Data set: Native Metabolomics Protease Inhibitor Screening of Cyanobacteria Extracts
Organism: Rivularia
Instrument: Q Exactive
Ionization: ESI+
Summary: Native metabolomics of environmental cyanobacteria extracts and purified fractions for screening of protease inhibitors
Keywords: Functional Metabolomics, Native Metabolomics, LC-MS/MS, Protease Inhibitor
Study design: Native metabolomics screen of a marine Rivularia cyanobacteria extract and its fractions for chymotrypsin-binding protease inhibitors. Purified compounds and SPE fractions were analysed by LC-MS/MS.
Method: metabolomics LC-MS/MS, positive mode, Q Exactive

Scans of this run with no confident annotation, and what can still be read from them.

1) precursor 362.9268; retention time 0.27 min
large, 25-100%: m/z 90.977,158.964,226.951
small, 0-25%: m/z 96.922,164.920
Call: Reads as inorganic or metal-containing ion. Estimated probability 0.80.

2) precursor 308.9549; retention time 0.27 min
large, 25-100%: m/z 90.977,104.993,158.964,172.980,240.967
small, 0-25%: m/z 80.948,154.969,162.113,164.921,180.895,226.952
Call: Reads as inorganic or metal-containing ion. Estimated probability 0.80.

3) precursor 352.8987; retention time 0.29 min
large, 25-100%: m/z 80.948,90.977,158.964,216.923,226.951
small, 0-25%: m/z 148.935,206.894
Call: Reads as inorganic or metal-containing ion. Estimated probability 0.80.

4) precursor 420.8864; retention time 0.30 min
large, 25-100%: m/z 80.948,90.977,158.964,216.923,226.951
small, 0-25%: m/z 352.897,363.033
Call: Reads as inorganic or metal-containing ion. Estimated probability 0.80.

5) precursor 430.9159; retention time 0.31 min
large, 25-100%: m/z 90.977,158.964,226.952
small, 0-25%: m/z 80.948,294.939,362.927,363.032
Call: Reads as inorganic or metal-containing ion. Estimated probability 0.80.

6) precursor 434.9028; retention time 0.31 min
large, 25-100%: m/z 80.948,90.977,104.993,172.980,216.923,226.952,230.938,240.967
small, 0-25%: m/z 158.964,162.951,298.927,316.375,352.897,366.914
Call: Reads as inorganic or metal-containing ion. Estimated probability 0.65.

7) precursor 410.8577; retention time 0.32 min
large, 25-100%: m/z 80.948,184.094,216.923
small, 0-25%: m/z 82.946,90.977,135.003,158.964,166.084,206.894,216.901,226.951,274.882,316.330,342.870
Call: Reads as inorganic or metal-containing ion. Estimated probability 0.80.

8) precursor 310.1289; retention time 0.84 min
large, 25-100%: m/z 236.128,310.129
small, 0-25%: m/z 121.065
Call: Best ion formula, uncertain: C15H20NO6+. Estimated probability 0.89.
Peak formulas, by exact mass: 121.065 C8H9O+; 236.128 C13H18NO3+; 310.129 C15H20NO6+ precursor

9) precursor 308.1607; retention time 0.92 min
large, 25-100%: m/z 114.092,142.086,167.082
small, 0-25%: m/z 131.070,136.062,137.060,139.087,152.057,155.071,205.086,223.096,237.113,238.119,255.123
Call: Best ion formula, uncertain: C15H22N3O4+. Estimated probability 0.67.
Peak formulas, by exact mass: 114.092 C6H12NO+; 131.070 C6H11O3+; 137.060 C8H9O2+; 139.087 C7H11N2O+; 142.086 C7H12NO2+; 155.071 C8H11O3+; 167.082 C8H11N2O2+; 205.086 C12H13O3+; 223.096 C12H15O4+; 237.113 C13H17O4+; 238.119 C11H16N3O3+

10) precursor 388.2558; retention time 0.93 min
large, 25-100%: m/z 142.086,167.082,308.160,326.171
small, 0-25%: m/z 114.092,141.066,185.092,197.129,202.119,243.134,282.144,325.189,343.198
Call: Fragments with one fitting formula: 167.082 C8H11N2O2+, 142.086 C7H12NO2+, 114.092 C6H12NO+. No confident formula. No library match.

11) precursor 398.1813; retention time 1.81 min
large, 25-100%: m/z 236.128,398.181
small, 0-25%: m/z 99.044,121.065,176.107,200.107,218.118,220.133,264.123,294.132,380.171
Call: Tentatively Dragocin A, COc1ccc(C2OCC3(OC)OC(OC4C(O)CN(C)C24)C(O)C3O)cc1 or a related isomer (C19H27NO8, [M+H]+). Estimated probability 0.61.
Peak formulas, by exact mass: 121.065 C8H9O+; 218.118 C13H16NO2+; 220.133 C13H18NO2+; 236.128 C13H18NO3+; 380.171 C19H26NO7+; 398.181 C19H28NO8+ precursor
Possible structures for C19H27NO8 [M+H]+ (probability): Dragocin A, COc1ccc(C2OCC3(OC)OC(OC4C(O)CN(C)C24)C(O)C3O)cc1 61%; other 39%

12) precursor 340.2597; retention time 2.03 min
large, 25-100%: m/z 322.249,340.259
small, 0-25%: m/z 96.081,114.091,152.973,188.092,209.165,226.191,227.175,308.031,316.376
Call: [M+H]+ of C18H33N3O3, probably O=C1CCCCCNC(=O)CCCCCNC(=O)CCCCCN1. Estimated probability 0.73.
Peak formulas, by exact mass: 96.081 C6H10N+; 114.091 C6H12NO+; 209.165 C12H21N2O+; 227.175 C12H23N2O2+; 322.249 C18H32N3O2+; 340.259 C18H34N3O3+ precursor
Possible structures for C18H33N3O3 [M+H]+ (probability): O=C1CCCCCNC(=O)CCCCCNC(=O)CCCCCN1 73%; other 27%

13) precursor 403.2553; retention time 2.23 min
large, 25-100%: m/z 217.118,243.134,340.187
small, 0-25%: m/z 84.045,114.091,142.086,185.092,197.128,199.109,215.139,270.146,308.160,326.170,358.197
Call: Best ion formula, uncertain: C18H35N4O6+. Estimated probability 0.70.
Peak formulas, by exact mass: 114.091 C6H12NO+; 142.086 C7H12NO2+; 197.128 C10H17N2O2+; 217.118 C9H17N2O4+; 243.134 C11H19N2O4+; 270.146 C12H20N3O4+; 308.160 C15H22N3O4+; 326.170 C15H24N3O5+; 340.187 C16H26N3O5+; 358.197 C16H28N3O6+

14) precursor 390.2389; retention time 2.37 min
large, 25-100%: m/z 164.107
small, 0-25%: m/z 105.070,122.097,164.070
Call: Likely formula C21H31N3O4 ([M+H]+, ion C21H32N3O4+). Estimated probability 0.70.
Peak formulas, by exact mass: 105.070 C8H9+; 122.097 C8H12N+; 164.107 C10H14NO+

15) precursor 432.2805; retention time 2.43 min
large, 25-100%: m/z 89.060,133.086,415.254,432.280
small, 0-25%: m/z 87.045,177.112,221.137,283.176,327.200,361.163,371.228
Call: [M+NH4]+ of C18H38O10, probably Nonaethylene glycol, OCCOCCOCCOCCOCCOCCOCCOCCOCCO. Class: Organooxygen compounds. Estimated probability 0.87.
Peak formulas, by exact mass: 89.060 C4H9O2+ (piece *CCOCCO); 133.086 C6H13O3+ (piece *CCOCCOCCO); 177.112 C8H17O4+ (piece *CCOCCOCCOCCO); 371.228 C16H35O9+ (piece *OCCOCCOCCOCCOCCOCCOCCOCCO); 415.254 C18H39O10+; 432.280 C18H42NO10+ precursor
Possible structures for C18H38O10 [M+NH4]+ (probability): Nonaethylene glycol, OCCOCCOCCOCCOCCOCCOCCOCCOCCO 87%; other 13%

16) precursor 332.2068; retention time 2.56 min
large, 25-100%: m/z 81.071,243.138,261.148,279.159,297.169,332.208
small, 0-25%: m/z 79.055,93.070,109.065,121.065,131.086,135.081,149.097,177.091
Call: Best ion formula, uncertain: C16H30NO6+. Estimated probability 0.59.
Peak formulas, by exact mass: 79.055 C6H7+; 81.071 C6H9+; 93.070 C7H9+; 109.065 C7H9O+; 121.065 C8H9O+; 131.086 C10H11+; 135.081 C9H11O+; 149.097 C10H13O+; 177.091 C11H13O2+; 243.138 C16H19O2+; 261.148 C16H21O3+; 279.159 C16H23O4+; 297.169 C16H25O5+; 332.208 C16H30NO6+ precursor

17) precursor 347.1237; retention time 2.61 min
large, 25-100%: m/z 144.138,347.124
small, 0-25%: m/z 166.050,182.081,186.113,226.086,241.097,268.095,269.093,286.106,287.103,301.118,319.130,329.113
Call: Likely formula C17H18N2O6 ([M+H]+, ion C17H19N2O6+).

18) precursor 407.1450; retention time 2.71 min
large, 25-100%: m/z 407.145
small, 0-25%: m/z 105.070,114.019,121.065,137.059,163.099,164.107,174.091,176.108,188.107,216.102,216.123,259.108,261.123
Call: Formula candidates: C19H23N2O8+ (87% of fragment height). If right, neutral C19H22N2O8, [M+H]+. Under C19H23N2O8+: assigned ions: 261.123 C14H17N2O3+, 259.108 C14H15N2O3+, 216.123 C10H18NO4+, 216.102 C13H14NO2+, 188.107 C12H14NO+, 176.108 C11H14NO+, 174.091 C11H12NO+, 164.107 C10H14NO+, 137.059 C8H9O2+, 121.065 C8H9O+, 114.019 C4H4NO3+, 105.070 C8H9+. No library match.

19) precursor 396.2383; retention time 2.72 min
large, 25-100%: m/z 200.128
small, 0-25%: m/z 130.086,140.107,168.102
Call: Best ion formula, uncertain: C21H34NO6+. Estimated probability 0.69.
Peak formulas, by exact mass: 130.086 C6H12NO2+; 140.107 C8H14NO+; 168.102 C9H14NO2+; 200.128 C10H18NO3+

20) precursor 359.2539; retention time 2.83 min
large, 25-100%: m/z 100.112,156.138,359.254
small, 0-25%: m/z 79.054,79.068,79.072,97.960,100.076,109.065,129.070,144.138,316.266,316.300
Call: Formula candidates: C18H35N2O5+ (75% of fragment height). If right, neutral C18H34N2O5, [M+H]+. Under C18H35N2O5+: peaks explained: 156.138 C9H18NO+, 144.138 C8H18NO+, 109.065 C7H9O+, 100.112 C6H14N+, 100.076 C5H10NO+. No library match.

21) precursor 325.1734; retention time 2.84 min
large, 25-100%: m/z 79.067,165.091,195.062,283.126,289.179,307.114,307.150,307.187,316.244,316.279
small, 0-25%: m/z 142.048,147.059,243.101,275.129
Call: Mass differences fit C3H6 to 283.126. No confident formula. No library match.

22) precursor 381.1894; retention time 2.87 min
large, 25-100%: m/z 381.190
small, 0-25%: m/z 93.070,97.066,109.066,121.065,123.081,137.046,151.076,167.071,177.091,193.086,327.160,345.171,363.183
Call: Fragments with one fitting formula: 137.046 C5H5N4O+, 123.081 C8H11O+, 121.065 C8H9O+, 93.070 C7H9+. No confident formula. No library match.

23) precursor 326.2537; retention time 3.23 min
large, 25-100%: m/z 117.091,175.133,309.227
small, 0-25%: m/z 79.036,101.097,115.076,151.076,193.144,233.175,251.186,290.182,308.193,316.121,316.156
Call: Tentatively PPG (5), CC(O)COC(C)COC(C)COC(C)COC(C)CO or a related isomer (C15H32O6, [M+NH4]+). Estimated probability 0.56.
Peak formulas, by exact mass: 115.076 C6H11O2+; 117.091 C6H13O2+; 175.133 C9H19O3+; 193.144 C9H21O4+; 233.175 C12H25O4+; 309.227 C15H33O6+
Possible structures for C15H32O6 [M+NH4]+ (probability): PPG (5), CC(O)COC(C)COC(C)COC(C)COC(C)CO 33%; OCCCOCCCOCCCOCCCOCCCO 22%; CC(O)COCC(C)OCC(C)OCC(C)OCC(C)O (in silico) 6%; CC(O)COC(C)COCC(C)OCC(C)OCC(C)O 4%; CC(O)COCC(C)OC(C)COCC(C)OC(C)CO 3%; other 32%

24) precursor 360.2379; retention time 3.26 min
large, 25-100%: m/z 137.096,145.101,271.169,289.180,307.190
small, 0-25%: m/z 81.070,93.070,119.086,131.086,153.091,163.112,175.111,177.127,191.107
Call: Best ion formula, uncertain: C18H34NO6+. Estimated probability 0.82.
Peak formulas, by exact mass: 81.070 C6H9+; 93.070 C7H9+; 119.086 C9H11+; 131.086 C10H11+; 137.096 C9H13O+; 145.101 C11H13+; 153.091 C9H13O2+; 163.112 C11H15O+; 175.111 C12H15O+; 177.127 C12H17O+; 191.107 C12H15O2+; 271.169 C18H23O2+; 289.180 C18H25O3+; 307.190 C18H27O4+

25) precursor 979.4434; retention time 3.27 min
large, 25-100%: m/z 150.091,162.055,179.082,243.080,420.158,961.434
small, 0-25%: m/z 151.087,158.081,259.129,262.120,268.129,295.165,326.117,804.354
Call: Mass differences fit H2O to 961.434. Fragments with one fitting formula: 158.081 C7H12NO3+, 151.087 C8H11N2O+. No confident formula. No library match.

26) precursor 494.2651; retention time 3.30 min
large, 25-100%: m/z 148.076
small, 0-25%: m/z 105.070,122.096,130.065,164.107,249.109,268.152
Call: Best ion formula, uncertain: C28H36N3O5+. Estimated probability 0.68.
Peak formulas, by exact mass: 105.070 C8H9+; 122.096 C8H12N+; 130.065 C9H8N+; 148.076 C9H10NO+; 164.107 C10H14NO+

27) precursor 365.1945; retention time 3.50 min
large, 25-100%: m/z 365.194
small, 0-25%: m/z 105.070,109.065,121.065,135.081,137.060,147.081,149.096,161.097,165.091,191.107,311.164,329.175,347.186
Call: Formula candidates: C20H29O6+ (100% of fragment height). If right, neutral C20H28O6, [M+H]+. Under C20H29O6+: assigned ions: 347.186 C20H27O5+, 329.175 C20H25O4+, 311.164 C20H23O3+, 191.107 C12H15O2+, 165.091 C10H13O2+, 161.097 C11H13O+, 149.096 C10H13O+, 147.081 C10H11O+, 137.060 C8H9O2+, 135.081 C9H11O+, 121.065 C8H9O+, 109.065 C7H9O+, 105.070 C8H9+. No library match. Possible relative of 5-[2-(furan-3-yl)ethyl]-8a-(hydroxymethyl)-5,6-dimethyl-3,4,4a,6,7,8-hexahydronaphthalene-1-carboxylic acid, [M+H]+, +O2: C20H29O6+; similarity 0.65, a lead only.

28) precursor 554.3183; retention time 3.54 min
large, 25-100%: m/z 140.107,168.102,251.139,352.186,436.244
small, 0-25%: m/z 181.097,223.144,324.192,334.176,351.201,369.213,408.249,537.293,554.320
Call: Best ion formula, uncertain: C26H44N5O8+. Estimated probability 0.51.
Peak formulas, by exact mass: 140.107 C8H14NO+; 168.102 C9H14NO2+; 181.097 C9H13N2O2+; 223.144 C12H19N2O2+; 251.139 C13H19N2O3+; 324.192 C16H26N3O4+; 334.176 C17H24N3O4+; 351.201 C16H31O8+; 352.186 C17H26N3O5+; 369.213 C17H29N4O5+; 408.249 C21H34N3O5+; 436.244 C22H34N3O6+; 537.293 C26H41N4O8+; 554.320 C26H44N5O8+ precursor

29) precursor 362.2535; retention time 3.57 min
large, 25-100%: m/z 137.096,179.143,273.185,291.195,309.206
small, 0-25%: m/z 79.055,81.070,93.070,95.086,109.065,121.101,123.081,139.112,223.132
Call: Tentatively delta14-9-PhytoF, CCC(O)C=CC(O)C1CC(O)C(CCCCCCCC(=O)O)O1 or a related isomer (C18H32O6, [M+NH4]+). Estimated probability 0.57.
Peak formulas, by exact mass: 79.055 C6H7+; 81.070 C6H9+; 93.070 C7H9+; 95.086 C7H11+; 109.065 C7H9O+; 121.101 C9H13+; 123.081 C8H11O+; 137.096 C9H13O+; 139.112 C9H15O+; 179.143 C12H19O+; 273.185 C18H25O2+; 291.195 C18H27O3+; 309.206 C18H29O4+
Possible structures for C18H32O6 [M+NH4]+ (probability): delta14-10-PhytoF, CCC(O)C=CC1OC(C(O)CCCCCCCC(=O)O)CC1O 13%; delta14-9-PhytoF, CCC(O)C=CC(O)C1CC(O)C(CCCCCCCC(=O)O)O1 9%; delta10-13-PhytoF, CCC1OC(C(O)C=CC(O)CCCCCCCC(=O)O)CC1O 4%; FA 18:2+4O, CCC(O)C1CC(O)C(C=CC(O)CCCCCCCC(=O)O)O1 4%; other 70%
